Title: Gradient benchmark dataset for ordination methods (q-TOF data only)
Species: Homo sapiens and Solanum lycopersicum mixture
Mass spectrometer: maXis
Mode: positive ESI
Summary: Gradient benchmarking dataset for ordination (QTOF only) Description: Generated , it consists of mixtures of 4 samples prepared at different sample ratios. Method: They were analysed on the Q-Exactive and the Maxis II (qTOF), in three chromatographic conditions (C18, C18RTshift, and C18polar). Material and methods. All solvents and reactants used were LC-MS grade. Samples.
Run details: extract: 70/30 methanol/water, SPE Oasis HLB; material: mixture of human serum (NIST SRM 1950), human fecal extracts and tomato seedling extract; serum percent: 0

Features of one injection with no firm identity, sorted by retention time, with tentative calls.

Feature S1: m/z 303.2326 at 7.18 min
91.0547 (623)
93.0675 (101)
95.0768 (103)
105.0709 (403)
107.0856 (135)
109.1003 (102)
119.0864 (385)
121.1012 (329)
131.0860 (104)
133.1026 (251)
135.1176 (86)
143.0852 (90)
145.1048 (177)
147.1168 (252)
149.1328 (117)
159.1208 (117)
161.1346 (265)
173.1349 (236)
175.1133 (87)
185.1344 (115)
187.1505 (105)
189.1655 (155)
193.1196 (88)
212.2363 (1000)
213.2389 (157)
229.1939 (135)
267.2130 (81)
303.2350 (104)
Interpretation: Tentative composition C20H31O2+. May be an in-source fragment.

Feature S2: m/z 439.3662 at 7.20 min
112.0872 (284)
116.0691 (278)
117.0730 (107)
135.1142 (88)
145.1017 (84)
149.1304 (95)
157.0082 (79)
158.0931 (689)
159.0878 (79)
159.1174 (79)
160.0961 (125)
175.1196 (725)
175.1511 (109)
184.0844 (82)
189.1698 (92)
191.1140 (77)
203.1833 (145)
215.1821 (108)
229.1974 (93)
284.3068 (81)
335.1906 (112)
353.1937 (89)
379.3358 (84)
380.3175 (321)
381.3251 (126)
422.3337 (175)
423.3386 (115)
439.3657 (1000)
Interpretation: A weak lead: FA 18:1 amide of arginine, C24H46N4O3, [M+H]+. Estimated probability 0.66.
Peaks:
  439.3657 C24H47N4O3+ precursor
  380.3175 C23H42NO3+ (CH5N3 lost)
  284.3068 C17H38N3+ (C7H9NO3 lost)
  191.1140 C6H15N4O3+
  184.0844 C8H12N2O3+•
  175.1196 C6H15N4O2+
  159.1174 C12H15+
  159.0878 C5H11N4O2+
  158.0931 C6H12N3O2+
  145.1017 C11H13+
  112.0872 C5H10N3+

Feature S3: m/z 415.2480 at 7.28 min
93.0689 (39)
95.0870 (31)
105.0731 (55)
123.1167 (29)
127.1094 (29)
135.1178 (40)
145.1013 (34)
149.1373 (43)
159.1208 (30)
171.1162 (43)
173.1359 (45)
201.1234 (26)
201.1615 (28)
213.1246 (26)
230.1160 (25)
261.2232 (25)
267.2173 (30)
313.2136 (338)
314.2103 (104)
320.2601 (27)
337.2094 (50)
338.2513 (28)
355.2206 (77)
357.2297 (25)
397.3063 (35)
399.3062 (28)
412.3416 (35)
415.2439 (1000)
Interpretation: Tentative composition C23H36NaO5+. Estimated probability 0.80.
Peaks:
  415.2439 C23H36NaO5+ precursor
  313.2136 C19H30NaO2+ (C4H6O3 lost)
  213.1246 C13H18NaO+
  171.1162 C13H15+
  145.1013 C11H13+
  135.1178 C10H15+
  123.1167 C9H15+

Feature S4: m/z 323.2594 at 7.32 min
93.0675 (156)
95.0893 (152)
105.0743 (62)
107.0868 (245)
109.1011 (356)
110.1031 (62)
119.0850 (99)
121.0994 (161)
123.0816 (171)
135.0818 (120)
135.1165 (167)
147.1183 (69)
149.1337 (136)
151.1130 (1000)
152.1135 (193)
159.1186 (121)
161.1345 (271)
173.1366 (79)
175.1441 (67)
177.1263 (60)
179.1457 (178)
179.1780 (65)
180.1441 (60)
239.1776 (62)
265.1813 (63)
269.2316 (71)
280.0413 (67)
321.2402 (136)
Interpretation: The ion is C20H35O3+.

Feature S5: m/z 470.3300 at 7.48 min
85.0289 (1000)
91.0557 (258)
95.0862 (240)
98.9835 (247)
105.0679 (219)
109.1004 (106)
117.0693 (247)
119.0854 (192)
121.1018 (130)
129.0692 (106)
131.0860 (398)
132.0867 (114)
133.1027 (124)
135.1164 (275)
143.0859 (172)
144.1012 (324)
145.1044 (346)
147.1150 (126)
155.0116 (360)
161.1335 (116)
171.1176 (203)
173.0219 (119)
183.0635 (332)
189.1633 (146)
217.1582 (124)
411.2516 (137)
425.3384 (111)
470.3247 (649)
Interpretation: The ion is C29H44NO4+. Estimated probability 0.95.
Peaks:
  470.3247 C29H44NO4+ precursor
  411.2516 C26H35O4+ (C3H9N lost)
  217.1582 C15H21O+
  189.1633 C14H21+
  171.1176 C13H15+
  161.1335 C12H17+
  144.1012 C7H14NO2+
  143.0859 C11H11+
  135.1164 C10H15+
  131.0860 C10H11+
  129.0692 C10H9+
  121.1018 C9H13+
  119.0854 C9H11+
  117.0693 C9H9+
  109.1004 C8H13+
  95.0862 C7H11+
  85.0289 C4H5O2+

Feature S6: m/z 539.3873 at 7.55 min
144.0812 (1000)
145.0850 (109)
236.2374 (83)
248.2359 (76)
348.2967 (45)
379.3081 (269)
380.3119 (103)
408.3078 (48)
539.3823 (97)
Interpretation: Ion C33H51N2O4+, likely [M+H]+ of C33H50N2O4; structure open. Estimated probability 0.85.
Peaks:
  539.3823 C33H51N2O4+ precursor
  379.3081 C23H41NO3+•
  236.2374 C16H30N+
  144.0812 C10H10N+

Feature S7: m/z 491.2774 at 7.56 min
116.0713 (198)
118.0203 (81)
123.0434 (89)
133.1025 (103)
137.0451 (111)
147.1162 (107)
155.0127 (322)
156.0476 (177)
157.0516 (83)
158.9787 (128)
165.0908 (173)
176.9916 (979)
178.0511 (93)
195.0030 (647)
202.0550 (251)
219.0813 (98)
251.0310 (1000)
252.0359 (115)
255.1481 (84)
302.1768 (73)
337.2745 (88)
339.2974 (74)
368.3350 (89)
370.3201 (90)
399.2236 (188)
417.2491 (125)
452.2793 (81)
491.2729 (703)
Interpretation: Fragments with one fitting formula: 147.1162 C11H15+, 116.0713 C5H10NO2+.

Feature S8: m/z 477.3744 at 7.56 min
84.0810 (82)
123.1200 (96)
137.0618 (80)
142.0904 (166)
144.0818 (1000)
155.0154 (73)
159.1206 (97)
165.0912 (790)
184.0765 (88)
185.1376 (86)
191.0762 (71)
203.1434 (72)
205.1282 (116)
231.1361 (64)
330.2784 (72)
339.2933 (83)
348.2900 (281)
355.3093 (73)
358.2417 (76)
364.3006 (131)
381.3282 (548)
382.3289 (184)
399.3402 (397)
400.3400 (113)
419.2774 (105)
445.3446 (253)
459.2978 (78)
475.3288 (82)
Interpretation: Mass differences fit CH4O to 445.3446. Fragments with one fitting formula: 144.0818 C10H10N+, 84.0810 C5H10N+.

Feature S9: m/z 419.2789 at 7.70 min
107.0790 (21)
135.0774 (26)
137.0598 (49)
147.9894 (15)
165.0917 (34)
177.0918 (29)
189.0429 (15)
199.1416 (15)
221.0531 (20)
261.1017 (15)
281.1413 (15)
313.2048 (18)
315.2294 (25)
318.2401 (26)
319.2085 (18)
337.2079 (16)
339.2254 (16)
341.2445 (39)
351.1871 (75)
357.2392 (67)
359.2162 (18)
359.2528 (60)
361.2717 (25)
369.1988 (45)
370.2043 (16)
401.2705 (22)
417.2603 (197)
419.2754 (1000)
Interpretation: Tentative composition C23H40NaO5+. This scan alone may not settle the call.

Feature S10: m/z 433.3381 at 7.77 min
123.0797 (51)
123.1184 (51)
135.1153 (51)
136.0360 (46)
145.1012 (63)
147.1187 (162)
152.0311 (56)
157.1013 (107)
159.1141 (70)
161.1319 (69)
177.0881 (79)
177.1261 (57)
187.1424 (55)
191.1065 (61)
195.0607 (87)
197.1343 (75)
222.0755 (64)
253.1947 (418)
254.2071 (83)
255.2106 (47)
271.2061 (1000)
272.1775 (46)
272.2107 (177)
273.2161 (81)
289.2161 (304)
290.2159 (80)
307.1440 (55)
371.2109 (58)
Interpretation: Fragments with one fitting formula: 161.1319 C12H17+, 157.1013 C12H13+, 145.1012 C11H13+.

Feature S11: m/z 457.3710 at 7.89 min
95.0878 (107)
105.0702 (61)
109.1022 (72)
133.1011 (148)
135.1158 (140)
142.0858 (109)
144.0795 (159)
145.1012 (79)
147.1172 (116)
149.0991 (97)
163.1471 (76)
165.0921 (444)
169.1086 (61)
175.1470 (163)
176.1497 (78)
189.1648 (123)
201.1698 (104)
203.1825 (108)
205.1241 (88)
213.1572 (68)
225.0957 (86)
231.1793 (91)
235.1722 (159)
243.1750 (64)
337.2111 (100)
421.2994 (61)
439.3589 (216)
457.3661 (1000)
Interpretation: The ion is C30H49O3+.

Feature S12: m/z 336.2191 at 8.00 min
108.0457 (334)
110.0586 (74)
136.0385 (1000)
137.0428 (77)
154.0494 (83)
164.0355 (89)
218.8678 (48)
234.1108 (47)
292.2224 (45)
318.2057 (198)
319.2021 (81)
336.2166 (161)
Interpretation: Tentatively 5-(dodecanoylamino)-2-hydroxybenzoic acid, CCCCCCCCCCCC(=O)Nc1ccc(O)c(C(=O)O)c1 or a related isomer (C19H29NO4, [M+H]+). This scan alone may not settle the call. Estimated probability 0.67.
Peaks:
  336.2166 C19H30NO4+ precursor
  318.2057 C19H28NO3+ (H2O lost)
  154.0494 C7H8NO3+ (C12H22O lost)
  136.0385 C7H6NO2+
Candidates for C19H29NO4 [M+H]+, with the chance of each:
  67% 5-(dodecanoylamino)-2-hydroxybenzoic acid, CCCCCCCCCCCC(=O)Nc1ccc(O)c(C(=O)O)c1
  33% something else

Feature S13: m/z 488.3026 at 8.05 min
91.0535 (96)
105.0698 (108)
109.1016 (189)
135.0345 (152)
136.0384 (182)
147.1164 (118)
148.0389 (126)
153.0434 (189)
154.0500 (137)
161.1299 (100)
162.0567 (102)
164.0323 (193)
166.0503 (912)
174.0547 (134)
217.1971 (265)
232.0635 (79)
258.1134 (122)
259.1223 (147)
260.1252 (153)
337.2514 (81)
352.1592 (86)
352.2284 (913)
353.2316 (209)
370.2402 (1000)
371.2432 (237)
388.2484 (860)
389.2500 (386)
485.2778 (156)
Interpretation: Ion C28H42NO6+, likely [M+H]+ of C28H41NO6; structure open. Estimated probability 0.75.
Peaks:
  388.2484 C23H34NO4+ (C5H8O2 lost)
  352.2284 C23H30NO2+ (C5H12O4 lost)
  337.2514 C24H33O+ (C4H9NO5 lost)
  258.1134 C15H16NO3+
  174.0547 C10H8NO2+
  166.0503 C8H8NO3+
  154.0500 C7H8NO3+
  148.0389 C8H6NO2+
  147.1164 C11H15+
  109.1016 C8H13+
  105.0698 C8H9+
  91.0535 C7H7+

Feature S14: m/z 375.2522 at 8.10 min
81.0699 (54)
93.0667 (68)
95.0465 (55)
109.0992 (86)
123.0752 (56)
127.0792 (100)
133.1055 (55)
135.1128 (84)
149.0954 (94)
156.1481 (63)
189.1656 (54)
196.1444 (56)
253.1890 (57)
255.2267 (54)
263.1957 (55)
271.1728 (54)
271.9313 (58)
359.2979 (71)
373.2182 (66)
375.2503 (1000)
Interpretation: Tentative composition C21H36NaO4+.

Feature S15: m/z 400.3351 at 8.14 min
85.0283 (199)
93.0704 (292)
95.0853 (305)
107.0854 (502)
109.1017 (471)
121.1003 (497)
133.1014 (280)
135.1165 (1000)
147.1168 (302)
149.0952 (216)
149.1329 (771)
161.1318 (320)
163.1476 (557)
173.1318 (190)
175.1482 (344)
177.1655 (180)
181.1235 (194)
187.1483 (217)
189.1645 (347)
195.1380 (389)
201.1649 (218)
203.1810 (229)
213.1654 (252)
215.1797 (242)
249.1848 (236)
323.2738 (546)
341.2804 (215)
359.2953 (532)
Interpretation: Fragments with one fitting formula: 173.1318 C13H17+, 163.1476 C12H19+, 161.1318 C12H17+, 149.1329 C11H17+, 147.1168 C11H15+, 135.1165 C10H15+, 133.1014 C10H13+, 109.1017 C8H13+, 107.0854 C8H11+, 95.0853 C7H11+, 93.0704 C7H9+, 85.0283 C4H5O2+. Ranked ion formulas (unconfirmed): C25H42N3O+ 0.29.
